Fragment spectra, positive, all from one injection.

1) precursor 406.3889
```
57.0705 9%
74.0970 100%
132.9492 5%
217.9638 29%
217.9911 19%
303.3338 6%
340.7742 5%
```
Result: Best ion formula, uncertain: C23H52NO4+. A better scan would help confirm this. Confidence 0.73. Eluted at 6.0 min.
Fragment ions: 74.0970 = C4H12N+; 57.0705 = C4H9+

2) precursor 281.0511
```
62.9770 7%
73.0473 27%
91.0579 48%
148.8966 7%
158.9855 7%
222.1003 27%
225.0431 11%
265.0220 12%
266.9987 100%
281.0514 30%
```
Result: Likely siloxane background ion. Confidence 0.95. Eluted at 6.1 min.

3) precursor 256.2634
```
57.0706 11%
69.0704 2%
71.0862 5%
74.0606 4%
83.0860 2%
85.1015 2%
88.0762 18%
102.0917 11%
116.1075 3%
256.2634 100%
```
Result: Likely Palmitamide, CCCCCCCCCCCCCCCC(N)=O or a close isomer (C16H33NO, [M+H]+). Confidence 0.88. Eluted at 6.1 min.
Structure candidates for C16H33NO [M+H]+, most likely first: 88% Palmitamide, CCCCCCCCCCCCCCCC(N)=O; 12% something else
Fragment ions: 256.2634 = C16H34NO+ (precursor); 116.1075 = C6H14NO+ (C10H20 lost); 102.0917 = C5H12NO+ (C11H22 lost); 88.0762 = C4H10NO+ (C12H24 lost); 85.1015 = C6H13+ (C10H21NO lost); 83.0860 = C6H11+ (C10H23NO lost); 74.0606 = C3H8NO+ (C13H26 lost); 71.0862 = C5H11+ (C11H23NO lost); 69.0704 = C5H9+ (C11H25NO lost); 57.0706 = C4H9+ (C12H25NO lost)

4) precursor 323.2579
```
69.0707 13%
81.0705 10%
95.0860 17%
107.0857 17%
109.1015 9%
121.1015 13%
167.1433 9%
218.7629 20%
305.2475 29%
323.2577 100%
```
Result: Likely formula C20H34O3 ([M+H]+, ion C20H35O3+). Confidence 0.83. Eluted at 6.2 min.
Structure candidates for C20H34O3 [M+H]+, most likely first: 19% CCCc1oc(CCCCCCCCCCC(=O)O)c(C)c1C; 10% CCCCCc1oc(CCCCCCCCC(=O)O)c(C)c1C; 71% something else
Fragment ions: 323.2577 = C20H35O3+ (precursor); 305.2475 = C20H33O2+ (H2O lost); 167.1433 = C11H19O+ (C9H16O2 lost); 121.1015 = C9H13+; 109.1015 = C8H13+; 107.0857 = C8H11+; 95.0860 = C7H11+; 81.0705 = C6H9+; 69.0707 = C5H9+

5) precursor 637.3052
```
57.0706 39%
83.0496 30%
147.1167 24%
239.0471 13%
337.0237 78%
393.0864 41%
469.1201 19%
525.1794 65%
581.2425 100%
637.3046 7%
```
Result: Best ion formula, uncertain: C33H51O8P2+. Confidence 0.77. Eluted at 6.2 min.
Fragment ions: 637.3046 = C33H51O8P2+ (precursor); 469.1201 = C21H27O8P2+ (C12H24 lost); 393.0864 = C15H23O8P2+; 337.0237 = C11H15O8P2+; 239.0471 = C11H12O4P+; 147.1167 = C11H15+; 83.0496 = C5H7O+; 57.0706 = C4H9+

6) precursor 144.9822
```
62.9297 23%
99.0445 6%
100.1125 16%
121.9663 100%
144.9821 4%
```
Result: Likely inorganic or metal-containing ion. Confidence 0.80. Eluted at 6.2 min.

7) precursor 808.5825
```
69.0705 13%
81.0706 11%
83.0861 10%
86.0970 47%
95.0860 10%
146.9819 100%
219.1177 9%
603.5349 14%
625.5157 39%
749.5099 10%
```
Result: Likely formula C44H84NO8P ([M+Na]+, ion C44H84NNaO8P+). Confidence 0.81. Eluted at 6.3 min.
Fragment ions: 749.5099 = C41H75NaO8P+ (C3H9N lost); 219.1177 = C17H15+; 146.9819 = C2H5NaO4P+; 95.0860 = C7H11+; 86.0970 = C5H12N+; 83.0861 = C6H11+; 81.0706 = C6H9+; 69.0705 = C5H9+

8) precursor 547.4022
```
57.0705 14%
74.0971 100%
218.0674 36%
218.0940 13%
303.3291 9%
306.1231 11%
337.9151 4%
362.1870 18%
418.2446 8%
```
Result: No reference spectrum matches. No confident formula. Low-mass fragments fit 74.0971 C4H12N+, 57.0705 C4H9+. Eluted at 6.3 min.

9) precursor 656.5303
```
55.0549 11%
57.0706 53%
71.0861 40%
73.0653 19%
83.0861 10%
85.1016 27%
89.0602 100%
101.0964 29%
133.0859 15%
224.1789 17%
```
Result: [M+NH4]+ of C34H70O10; a weak lead is CCCCCCCCCCCCCCCCOCCOCCOCCOCCOCCOCCOCCOCCOCCO or something close to it. Confidence 0.70. Eluted at 6.3 min.
Structure candidates for C34H70O10 [M+NH4]+, most likely first: 70% CCCCCCCCCCCCCCCCOCCOCCOCCOCCOCCOCCOCCOCCOCCO; 30% something else
Fragment ions: 101.0964 = C6H13O+; 85.1016 = C6H13+; 83.0861 = C6H11+; 73.0653 = C4H9O+; 71.0861 = C5H11+; 57.0706 = C4H9+; 55.0549 = C4H7+

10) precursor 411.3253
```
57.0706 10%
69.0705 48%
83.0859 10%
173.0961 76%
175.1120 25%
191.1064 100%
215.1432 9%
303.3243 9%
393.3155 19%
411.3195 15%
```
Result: Ion formula C28H43O2+; adduct and structure open. Confidence 1.00. Eluted at 6.3 min.
Structure candidates, most likely first: 26% Ergosterol peroxide, CC(C)C(C)C=CC(C)C1CCC2C1(C)CCC1C23C=CC2(CC(O)CCC12C)OO3 as [M+H-H2O]+; 12% C=C(CCC(C)C1CCC2C3=C(CCC21C)C1(C)CCC(O)CC1=CC3=O)C(C)C as [M+H]+ (in silico); 62% something else
Fragment ions: 393.3155 = C28H41O+ (H2O lost); 215.1432 = C15H19O+ (C13H24O lost); 191.1064 = C12H15O2+; 175.1120 = C12H15O+; 173.0961 = C12H13O+; 83.0859 = C6H11+; 69.0705 = C5H9+; 57.0706 = C4H9+

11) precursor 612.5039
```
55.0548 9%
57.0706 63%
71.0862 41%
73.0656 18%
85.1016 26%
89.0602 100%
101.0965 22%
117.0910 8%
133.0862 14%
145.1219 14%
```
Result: [M+NH4]+ of C32H66O9; a weak lead is CCCCCCCCCCCCOCCOCCOCCOCCOCCOCCOCCOCCOCCCC or something close to it. Confidence 0.66. Eluted at 6.3 min.
Structure candidates for C32H66O9 [M+NH4]+, most likely first: 66% CCCCCCCCCCCCOCCOCCOCCOCCOCCOCCOCCOCCOCCCC; 4% CCCCCCCCCCCCCCCCOCCOCCOCCOCCOCCOCCOCCOCCO; 30% something else
Fragment ions: 145.1219 = C8H17O2+; 117.0910 = C6H13O2+; 101.0965 = C6H13O+; 85.1016 = C6H13+; 73.0656 = C4H9O+; 71.0862 = C5H11+; 57.0706 = C4H9+; 55.0548 = C4H7+

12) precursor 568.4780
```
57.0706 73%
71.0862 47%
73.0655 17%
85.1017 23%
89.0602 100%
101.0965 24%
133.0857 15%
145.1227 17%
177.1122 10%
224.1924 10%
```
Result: [M+NH4]+ of C30H62O8; a weak lead is CCCCCCCCCCCCOCCOCCOCCOCCOCCOCCOCCOCCCC or something close to it. Confidence 0.60. Eluted at 6.3 min.
Structure candidates for C30H62O8 [M+NH4]+, most likely first: 60% CCCCCCCCCCCCOCCOCCOCCOCCOCCOCCOCCOCCCC; 40% something else
Fragment ions: 145.1227 = C8H17O2+; 101.0965 = C6H13O+; 85.1017 = C6H13+; 73.0655 = C4H9O+; 71.0862 = C5H11+; 57.0706 = C4H9+

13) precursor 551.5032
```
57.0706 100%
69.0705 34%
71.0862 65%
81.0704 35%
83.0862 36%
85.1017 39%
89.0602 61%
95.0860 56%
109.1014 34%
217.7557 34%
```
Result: Best ion formula, uncertain: C35H67O4+. Eluted at 6.3 min.
Fragment ions: 109.1014 = C8H13+; 95.0860 = C7H11+; 85.1017 = C6H13+; 83.0862 = C6H11+; 81.0704 = C6H9+; 71.0862 = C5H11+; 69.0705 = C5H9+; 57.0706 = C4H9+

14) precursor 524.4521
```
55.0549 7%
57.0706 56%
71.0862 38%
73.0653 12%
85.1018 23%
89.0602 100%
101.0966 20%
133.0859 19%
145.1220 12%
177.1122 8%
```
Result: [M+NH4]+ of C28H58O7; a weak lead is CCCCCCCCCCCCOCCOCCOCCOCCOCCOCCOCCCC or something close to it. Confidence 0.69. Eluted at 6.4 min.
Structure candidates for C28H58O7 [M+NH4]+, most likely first: 69% CCCCCCCCCCCCOCCOCCOCCOCCOCCOCCOCCCC; 31% something else
Fragment ions: 145.1220 = C8H17O2+; 101.0966 = C6H13O+; 85.1018 = C6H13+; 73.0653 = C4H9O+; 71.0862 = C5H11+; 57.0706 = C4H9+; 55.0549 = C4H7+

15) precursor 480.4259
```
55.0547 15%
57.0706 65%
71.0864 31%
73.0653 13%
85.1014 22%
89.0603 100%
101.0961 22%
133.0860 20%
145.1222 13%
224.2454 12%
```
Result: [M+NH4]+ of C26H54O6; a weak lead is CCCCCCCCCCCCOCCOCCOCCOCCOCCOCCCC or something close to it. Confidence 0.67. Eluted at 6.4 min.
Structure candidates for C26H54O6 [M+NH4]+, most likely first: 67% CCCCCCCCCCCCOCCOCCOCCOCCOCCOCCCC; 33% something else
Fragment ions: 145.1222 = C8H17O2+; 101.0961 = C6H13O+; 85.1014 = C6H13+; 73.0653 = C4H9O+; 71.0864 = C5H11+; 57.0706 = C4H9+; 55.0547 = C4H7+

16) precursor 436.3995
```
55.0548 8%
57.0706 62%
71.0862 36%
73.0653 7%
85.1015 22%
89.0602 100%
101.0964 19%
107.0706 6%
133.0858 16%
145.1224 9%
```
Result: [M+NH4]+ of C24H50O5; a weak lead is 1-[2-[2-[2-(2-butoxyethoxy)ethoxy]ethoxy]ethoxy]dodecane, CCCCCCCCCCCCOCCOCCOCCOCCOCCCC or something close to it. Confidence 0.64. Eluted at 6.4 min.
Structure candidates for C24H50O5 [M+NH4]+, most likely first: 64% 1-[2-[2-[2-(2-butoxyethoxy)ethoxy]ethoxy]ethoxy]dodecane, CCCCCCCCCCCCOCCOCCOCCOCCOCCCC; 36% something else
Fragment ions: 145.1224 = C8H17O2+; 107.0706 = C4H11O3+; 101.0964 = C6H13O+; 85.1015 = C6H13+; 73.0653 = C4H9O+; 71.0862 = C5H11+; 57.0706 = C4H9+; 55.0548 = C4H7+

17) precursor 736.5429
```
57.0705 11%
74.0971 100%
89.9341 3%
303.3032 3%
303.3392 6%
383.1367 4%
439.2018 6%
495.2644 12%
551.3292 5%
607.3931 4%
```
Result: Best ion formula, uncertain: C51H71NNaO+. A better scan would help confirm this. Confidence 0.86. Eluted at 6.5 min.
Fragment ions: 607.3931 = C43H52NaO+ (C8H19N lost); 551.3292 = C39H44NaO+ (C12H27N lost); 74.0971 = C4H12N+; 57.0705 = C4H9+

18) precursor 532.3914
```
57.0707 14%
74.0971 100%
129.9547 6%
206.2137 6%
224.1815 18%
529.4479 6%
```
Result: Ion formula C32H55NO3P+; adduct and structure open. A better scan would help confirm this. Confidence 0.90. Eluted at 6.5 min.
Fragment ions: 57.0707 = C4H9+

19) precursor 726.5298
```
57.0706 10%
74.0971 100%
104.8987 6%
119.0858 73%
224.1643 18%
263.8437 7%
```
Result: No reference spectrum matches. No confident formula. Low-mass fragments fit 119.0858 C9H11+, 74.0971 C4H12N+. Eluted at 6.8 min.

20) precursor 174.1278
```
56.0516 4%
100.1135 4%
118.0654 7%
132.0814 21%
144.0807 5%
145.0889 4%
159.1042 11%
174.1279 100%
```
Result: Likely 2,2,4-Trimethyl-1,2-dihydroquinoline, CC1=CC(C)(C)Nc2ccccc21 or a close isomer (C12H15N, [M+H]+). Confidence 0.74. Eluted at 7.0 min.
Structure candidates for C12H15N [M+H]+, most likely first: 40% 2,2,4-Trimethyl-1,2-dihydroquinoline, CC1=CC(C)(C)Nc2ccccc21; 60% something else
Fragment ions: 174.1279 = C12H16N+ (precursor); 159.1042 = C11H13N+•; 145.0889 = C10H11N+•; 144.0807 = C10H10N+ (C2H6 lost); 132.0814 = C9H10N+ (C3H6 lost); 118.0654 = C8H8N+ (C4H8 lost)

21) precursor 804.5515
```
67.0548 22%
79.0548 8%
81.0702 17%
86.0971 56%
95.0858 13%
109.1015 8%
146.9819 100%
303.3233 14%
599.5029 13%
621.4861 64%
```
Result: A weak lead: PC 36:4, C44H80NO8P, [M+Na]+. Confidence 0.58. Eluted at 7.2 min.
Fragment ions: 599.5029 = C37H68NaO4+; 146.9819 = C2H5NaO4P+; 109.1015 = C8H13+; 95.0858 = C7H11+; 86.0971 = C5H12N+; 81.0702 = C6H9+; 79.0548 = C6H7+; 67.0548 = C5H7+

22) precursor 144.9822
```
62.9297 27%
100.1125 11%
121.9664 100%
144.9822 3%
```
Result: Likely inorganic or metal-containing ion. Confidence 0.80. Eluted at 7.2 min.

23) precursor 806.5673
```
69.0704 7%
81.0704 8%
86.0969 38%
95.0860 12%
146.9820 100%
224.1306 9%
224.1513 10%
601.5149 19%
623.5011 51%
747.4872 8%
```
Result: Likely formula C44H82NO8P ([M+Na]+, ion C44H82NNaO8P+). Confidence 0.79. Eluted at 7.6 min.
Fragment ions: 146.9820 = C2H5NaO4P+; 95.0860 = C7H11+; 86.0969 = C5H12N+; 81.0704 = C6H9+; 69.0704 = C5H9+

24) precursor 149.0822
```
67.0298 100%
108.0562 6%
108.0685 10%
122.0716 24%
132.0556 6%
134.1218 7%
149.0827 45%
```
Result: Likely formula C7H8N4 ([M+H]+, ion C7H9N4+). Confidence 0.86. Eluted at 8.0 min.
Structure candidates for C7H8N4 [M+H]+, most likely first: 14% (2,6-dimethylpyrimidin-4-yl)cyanamide, Cc1cc(NC#N)nc(C)n1; 10% 5,7-dimethyl-[1,2,4]triazolo[1,5-a]pyrimidine, Cc1cc(C)n2ncnc2n1; 5% 5,7-dimethyl-[1,2,4]triazolo[4,3-c]pyrimidine, Cc1cc2nncn2c(C)n1; 3% 5,7-Dimethyl-[1,2,4]triazolo[4,3-a]pyrimidine, Cc1cc(C)n2cnnc2n1; 68% something else
Fragment ions: 149.0827 = C7H9N4+ (precursor); 132.0556 = C7H6N3+ (NH3 lost); 122.0716 = C6H8N3+ (HCN lost); 108.0685 = C6H8N2+•; 108.0562 = C5H6N3+ (C2H3N lost); 67.0298 = C3H3N2+ (C4H6N2 lost)

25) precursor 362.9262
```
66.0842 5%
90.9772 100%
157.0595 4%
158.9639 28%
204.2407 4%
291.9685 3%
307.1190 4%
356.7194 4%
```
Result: Likely inorganic or metal-containing ion. Confidence 0.65. Eluted at 8.1 min.

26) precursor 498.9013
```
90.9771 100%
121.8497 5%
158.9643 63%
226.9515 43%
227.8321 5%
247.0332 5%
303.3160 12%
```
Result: Probably not a sample metabolite as such: salt cluster ion, C7H3O10F6Na6+. Confidence 0.96. Eluted at 8.1 min.

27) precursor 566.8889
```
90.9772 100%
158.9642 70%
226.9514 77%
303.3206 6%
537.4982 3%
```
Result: Likely inorganic or metal-containing ion. Confidence 0.80. Eluted at 8.1 min.

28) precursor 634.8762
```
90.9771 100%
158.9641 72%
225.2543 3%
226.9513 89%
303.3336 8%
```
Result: Likely inorganic or metal-containing ion. Confidence 0.80. Eluted at 8.1 min.

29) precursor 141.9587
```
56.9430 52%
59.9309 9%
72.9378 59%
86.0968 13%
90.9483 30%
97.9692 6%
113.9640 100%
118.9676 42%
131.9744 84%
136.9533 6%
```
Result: Likely inorganic or metal-containing ion. Confidence 0.80. Eluted at 8.2 min.

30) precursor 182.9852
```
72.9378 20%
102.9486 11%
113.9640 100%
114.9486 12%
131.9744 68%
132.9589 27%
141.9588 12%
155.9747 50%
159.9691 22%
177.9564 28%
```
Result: Likely inorganic or metal-containing ion. Confidence 0.80. Eluted at 8.2 min.

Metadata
The study covers: Botrytis cinerea, Bacillus subtilis
Acquired on: Q Exactive HF
Sample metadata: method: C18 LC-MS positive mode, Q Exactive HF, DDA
Project: Botrytis-Bacillus - Interaction
Keywords: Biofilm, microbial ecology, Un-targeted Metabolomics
